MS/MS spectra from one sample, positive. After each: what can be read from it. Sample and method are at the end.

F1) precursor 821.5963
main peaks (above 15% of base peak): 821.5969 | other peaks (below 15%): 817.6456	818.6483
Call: Best ion formula, uncertain: C42H86NaO13+. Another ion of the same compound would help confirm this. tR 8.2 min.

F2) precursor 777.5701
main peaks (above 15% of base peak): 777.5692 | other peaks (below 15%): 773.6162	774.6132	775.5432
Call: Best ion formula, uncertain: C40H82NaO12+. Another ion of the same compound would help confirm this. tR 8.2 min.

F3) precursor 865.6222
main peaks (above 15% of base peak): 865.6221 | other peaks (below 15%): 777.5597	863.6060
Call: Best ion formula, uncertain: C44H90NaO14+. Another ion of the same compound would help confirm this. tR 8.2 min.

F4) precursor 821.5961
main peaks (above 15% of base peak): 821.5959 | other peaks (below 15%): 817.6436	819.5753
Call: Best ion formula, uncertain: C42H86NaO13+. Another ion of the same compound would help confirm this. tR 8.2 min.

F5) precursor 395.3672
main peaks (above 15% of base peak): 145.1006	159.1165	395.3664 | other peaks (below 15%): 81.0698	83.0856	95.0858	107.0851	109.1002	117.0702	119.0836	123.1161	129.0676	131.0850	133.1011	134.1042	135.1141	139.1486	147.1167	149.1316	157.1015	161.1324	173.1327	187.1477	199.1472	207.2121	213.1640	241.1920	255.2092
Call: Best ion formula, uncertain: C29H47+. tR 8.2 min.
Assigned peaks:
- 81.0698 C6H9+
- 83.0856 C6H11+
- 95.0858 C7H11+
- 107.0851 C8H11+
- 109.1002 C8H13+
- 117.0702 C9H9+
- 123.1161 C9H15+
- 131.0850 C10H11+
- 133.1011 C10H13+
- 139.1486 C10H19+
- 145.1006 C11H13+
- 147.1167 C11H15+
- 149.1316 C11H17+
- 157.1015 C12H13+
- 159.1165 C12H15+
- 161.1324 C12H17+
- 173.1327 C13H17+
- 187.1477 C14H19+
- 199.1472 C15H19+
- 213.1640 C16H21+
- 255.2092 C19H27+
- 395.3664 C29H47+ (precursor)
Structure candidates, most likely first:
- 19% Ikshusterol, CCC(CCC(C)C1CCC2C3C(O)C=C4CC(O)CCC4(C)C3CCC12C)C(C)C as [M+H-2H2O]+
- 4% Stigmast-4-ene-3,6-diol, CCC(CCC(C)C1CCC2C3CC(O)C4=CC(O)CCC4(C)C3CCC12C)C(C)C as [M+H-2H2O]+
- 4% CCC(CCC(C)C1CCC2C3C=CC4=CC=CCC4(C)C3CCC12C)C(C)C as [M+H]+
- 73% other

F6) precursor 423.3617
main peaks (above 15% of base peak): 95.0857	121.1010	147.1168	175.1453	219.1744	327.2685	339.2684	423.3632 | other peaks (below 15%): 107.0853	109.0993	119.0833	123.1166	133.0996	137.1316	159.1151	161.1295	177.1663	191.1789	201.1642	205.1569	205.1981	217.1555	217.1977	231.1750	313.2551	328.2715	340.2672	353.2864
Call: Ion C30H47O+, likely [M+H]+ of C30H46O; structure open. tR 8.2 min.
Assigned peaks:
- 95.0857 C7H11+
- 107.0853 C8H11+
- 121.1010 C9H13+
- 123.1166 C9H15+
- 137.1316 C10H17+
- 147.1168 C11H15+
- 191.1789 C14H23+
- 201.1642 C15H21+
- 219.1744 C15H23O+
- 327.2685 C23H35O+ (C7H12 lost)
- 339.2684 C24H35O+ (C6H12 lost)
- 423.3632 C30H47O+ (precursor)

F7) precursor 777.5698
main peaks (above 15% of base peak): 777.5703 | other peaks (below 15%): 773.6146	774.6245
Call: Ion formula C40H82NaO12+; adduct and structure open. Another ion of the same compound would help confirm this. tR 8.2 min.

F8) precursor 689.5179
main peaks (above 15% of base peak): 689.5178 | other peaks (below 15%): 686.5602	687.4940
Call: Best ion formula, uncertain: C36H74NaO10+. Another ion of the same compound would help confirm this. tR 8.3 min.

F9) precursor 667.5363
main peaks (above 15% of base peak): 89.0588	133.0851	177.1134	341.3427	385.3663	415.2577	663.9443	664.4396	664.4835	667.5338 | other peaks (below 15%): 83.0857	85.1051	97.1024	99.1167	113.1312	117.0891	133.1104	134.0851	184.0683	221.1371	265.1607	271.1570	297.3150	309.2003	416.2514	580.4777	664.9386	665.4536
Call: Best ion formula, uncertain: C36H75O10+. A better scan would help confirm this. tR 8.3 min.

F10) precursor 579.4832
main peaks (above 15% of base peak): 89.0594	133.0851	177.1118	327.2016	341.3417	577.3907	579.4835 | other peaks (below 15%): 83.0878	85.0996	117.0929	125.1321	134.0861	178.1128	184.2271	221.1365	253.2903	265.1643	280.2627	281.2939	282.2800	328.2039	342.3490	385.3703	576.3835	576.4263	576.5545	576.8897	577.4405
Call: Ion C32H67O8+, likely [M+H]+ of C32H66O8; structure open. A better scan would help confirm this. tR 8.3 min.
Assigned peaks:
- 125.1321 C9H17+
- 265.1643 C12H25O6+
- 327.2016 C14H31O8+
- 341.3417 C22H45O2+
- 579.4835 C32H67O8+ (precursor)
Structure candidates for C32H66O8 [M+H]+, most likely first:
- 41% CCCCCCCCCCCCCCCCCCOCCOCCOCCOCCOCCOCCOCCO
- 59% other

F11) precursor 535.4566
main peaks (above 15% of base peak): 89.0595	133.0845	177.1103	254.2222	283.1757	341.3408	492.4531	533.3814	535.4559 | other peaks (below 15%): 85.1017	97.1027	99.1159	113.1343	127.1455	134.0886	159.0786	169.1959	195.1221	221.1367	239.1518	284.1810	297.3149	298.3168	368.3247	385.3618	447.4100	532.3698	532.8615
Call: Ion C30H63O7+, likely [M+H]+ of C30H62O7; structure open. tR 8.3 min.

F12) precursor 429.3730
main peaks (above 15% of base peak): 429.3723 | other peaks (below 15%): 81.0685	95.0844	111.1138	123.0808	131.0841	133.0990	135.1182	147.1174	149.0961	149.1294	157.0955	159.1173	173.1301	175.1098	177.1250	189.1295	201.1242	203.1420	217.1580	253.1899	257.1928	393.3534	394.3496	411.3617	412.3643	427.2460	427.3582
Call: Ion formula C29H49O2+; adduct and structure open. tR 8.4 min.

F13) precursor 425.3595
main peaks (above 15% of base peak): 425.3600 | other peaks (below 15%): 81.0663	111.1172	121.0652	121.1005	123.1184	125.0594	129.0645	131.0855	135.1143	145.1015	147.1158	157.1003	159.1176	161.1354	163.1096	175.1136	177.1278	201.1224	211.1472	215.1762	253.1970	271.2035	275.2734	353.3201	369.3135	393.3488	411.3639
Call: Ion formula C24H50NaO4+; adduct and structure open. Another ion of the same compound would help confirm this. tR 8.4 min.

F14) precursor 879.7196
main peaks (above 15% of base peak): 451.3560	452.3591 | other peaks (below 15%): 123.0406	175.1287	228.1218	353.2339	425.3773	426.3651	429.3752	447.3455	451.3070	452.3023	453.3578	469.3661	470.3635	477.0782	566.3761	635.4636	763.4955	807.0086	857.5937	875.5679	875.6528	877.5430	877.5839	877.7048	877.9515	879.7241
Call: Best ion formula, uncertain: C58H96NaO4+. tR 8.4 min.
Assigned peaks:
- 451.3560 C31H47O2+
- 879.7241 C58H96NaO4+ (precursor)

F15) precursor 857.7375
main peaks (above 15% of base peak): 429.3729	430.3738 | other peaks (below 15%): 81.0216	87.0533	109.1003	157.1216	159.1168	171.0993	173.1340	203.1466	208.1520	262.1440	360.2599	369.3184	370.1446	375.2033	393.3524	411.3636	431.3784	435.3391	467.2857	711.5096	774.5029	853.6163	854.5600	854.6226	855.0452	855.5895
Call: Best ion formula, uncertain: C58H97O4+. tR 8.4 min.
Assigned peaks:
- 429.3729 C29H49O2+

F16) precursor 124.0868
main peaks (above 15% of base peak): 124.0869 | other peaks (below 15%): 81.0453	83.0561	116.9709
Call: Ion C6H10N3+, likely [M+H]+ of C6H9N3; structure open. tR 8.4 min.

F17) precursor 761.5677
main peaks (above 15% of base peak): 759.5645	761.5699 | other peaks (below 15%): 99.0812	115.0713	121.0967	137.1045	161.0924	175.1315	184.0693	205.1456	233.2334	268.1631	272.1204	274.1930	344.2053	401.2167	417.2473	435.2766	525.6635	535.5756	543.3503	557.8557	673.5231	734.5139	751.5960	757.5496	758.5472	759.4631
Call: Low-mass fragments fit 121.0967 C4H13N2O2+. No confident formula. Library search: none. tR 8.5 min.

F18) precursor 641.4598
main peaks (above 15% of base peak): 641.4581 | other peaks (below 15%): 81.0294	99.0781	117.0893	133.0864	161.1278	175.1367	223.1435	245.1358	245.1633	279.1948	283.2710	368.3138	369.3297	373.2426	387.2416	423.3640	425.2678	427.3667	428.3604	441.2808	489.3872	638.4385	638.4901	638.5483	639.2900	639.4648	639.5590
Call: Low-mass fragments fit 133.0864 C6H13O3+. No confident formula. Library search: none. tR 8.5 min.

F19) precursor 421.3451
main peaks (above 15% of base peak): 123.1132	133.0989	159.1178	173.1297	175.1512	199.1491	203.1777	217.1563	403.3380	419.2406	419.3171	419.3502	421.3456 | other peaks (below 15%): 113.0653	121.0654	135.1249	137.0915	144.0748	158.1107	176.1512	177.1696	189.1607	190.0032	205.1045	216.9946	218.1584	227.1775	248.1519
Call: Best ion formula, uncertain: C30H45O+. A better scan would help confirm this. Much of the strong signal is not assigned to this ion. tR 8.5 min.
